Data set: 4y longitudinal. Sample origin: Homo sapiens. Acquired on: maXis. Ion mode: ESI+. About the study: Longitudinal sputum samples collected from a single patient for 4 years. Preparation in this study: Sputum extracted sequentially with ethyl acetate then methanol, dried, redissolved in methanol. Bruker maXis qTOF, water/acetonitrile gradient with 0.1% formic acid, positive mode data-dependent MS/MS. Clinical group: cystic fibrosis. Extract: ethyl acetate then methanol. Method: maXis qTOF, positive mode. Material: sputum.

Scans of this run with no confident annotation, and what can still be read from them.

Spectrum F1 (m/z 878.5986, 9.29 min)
intense: 184.074 / 518.492 / 536.504 [C34H66NO3+] / 537.503 [C38H65O+]
moderate: 108.092 / 146.977 / 247.239 / 264.268 [C18H34N+] / 265.283 / 266.288 / 272.266 / 485.354 / 487.347 / 501.397 / 519.493 / 520.507 / 538.513 / 556.531 [C34H70NO4+] / 557.529 [C38H69O2+] / 698.556 / 711.548 [C45H76O4P+] / 757.588 [C45H83NaO5P+]
Call: Ion formula probably C47H86NNaO10P+. Another ion of the same compound would help confirm this.

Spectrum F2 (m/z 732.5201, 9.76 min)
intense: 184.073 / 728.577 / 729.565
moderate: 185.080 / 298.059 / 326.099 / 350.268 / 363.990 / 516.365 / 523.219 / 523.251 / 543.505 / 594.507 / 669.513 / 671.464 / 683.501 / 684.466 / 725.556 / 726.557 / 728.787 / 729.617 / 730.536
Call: A weak lead: PS 33:0, C39H76NO10P, [M+H-H2O]+.

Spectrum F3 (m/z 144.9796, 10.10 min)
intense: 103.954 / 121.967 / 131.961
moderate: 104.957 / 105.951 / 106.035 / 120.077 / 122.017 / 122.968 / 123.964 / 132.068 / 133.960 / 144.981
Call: Likely inorganic or metal-containing ion.

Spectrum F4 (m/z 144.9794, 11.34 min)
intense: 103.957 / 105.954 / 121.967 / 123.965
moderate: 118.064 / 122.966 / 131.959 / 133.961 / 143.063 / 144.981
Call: Likely inorganic or metal-containing ion.

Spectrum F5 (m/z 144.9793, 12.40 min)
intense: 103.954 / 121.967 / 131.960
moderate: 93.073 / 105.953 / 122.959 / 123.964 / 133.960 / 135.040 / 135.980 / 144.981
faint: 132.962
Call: Likely inorganic or metal-containing ion.

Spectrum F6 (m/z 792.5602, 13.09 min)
intense: 184.074 [C5H15NO4P+]
moderate: 146.981 / 162.955 / 185.077 / 730.486 / 731.488 / 732.499 / 732.548 / 733.560 / 780.551 / 789.555 / 790.563 / 792.570
faint: 120.972 / 164.008 / 186.077 / 279.269 / 286.149 / 522.600 / 598.477 / 729.477 / 734.551
Call: Ion formula probably C45H79NO8P+.

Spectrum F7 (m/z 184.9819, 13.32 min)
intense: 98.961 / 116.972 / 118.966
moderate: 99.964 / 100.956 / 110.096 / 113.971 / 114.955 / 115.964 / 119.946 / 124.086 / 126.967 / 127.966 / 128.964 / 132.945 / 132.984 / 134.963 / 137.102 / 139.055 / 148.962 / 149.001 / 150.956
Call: Likely inorganic or metal-containing ion.

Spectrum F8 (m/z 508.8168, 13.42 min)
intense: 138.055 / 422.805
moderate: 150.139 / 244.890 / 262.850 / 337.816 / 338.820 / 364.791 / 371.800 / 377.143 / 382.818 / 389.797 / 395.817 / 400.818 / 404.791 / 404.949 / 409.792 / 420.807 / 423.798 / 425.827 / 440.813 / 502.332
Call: Likely inorganic or metal-containing ion.

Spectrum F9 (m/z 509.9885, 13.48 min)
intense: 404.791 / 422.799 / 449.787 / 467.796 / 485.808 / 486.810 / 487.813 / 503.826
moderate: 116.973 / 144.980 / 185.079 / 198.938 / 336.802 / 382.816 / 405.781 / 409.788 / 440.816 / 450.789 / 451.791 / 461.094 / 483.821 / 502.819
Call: Likely inorganic or metal-containing ion.
